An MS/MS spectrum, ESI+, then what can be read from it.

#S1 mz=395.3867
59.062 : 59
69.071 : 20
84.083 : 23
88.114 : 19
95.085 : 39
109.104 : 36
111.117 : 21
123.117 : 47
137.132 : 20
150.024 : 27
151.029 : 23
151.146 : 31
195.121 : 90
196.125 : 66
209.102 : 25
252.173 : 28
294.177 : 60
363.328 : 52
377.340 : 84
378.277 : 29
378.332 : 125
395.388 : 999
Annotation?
Low-mass fragments fit 137.132 C10H17+, 123.117 C9H15+, 111.117 C8H15+, 69.071 C5H9+. No confident formula. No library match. Elutes at 3.8 min.

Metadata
Source: Homo sapiens
Sample metadata: material: postmortem serum; clinical group: Sudden Infant Death Syndrome; method: positive mode
Dataset: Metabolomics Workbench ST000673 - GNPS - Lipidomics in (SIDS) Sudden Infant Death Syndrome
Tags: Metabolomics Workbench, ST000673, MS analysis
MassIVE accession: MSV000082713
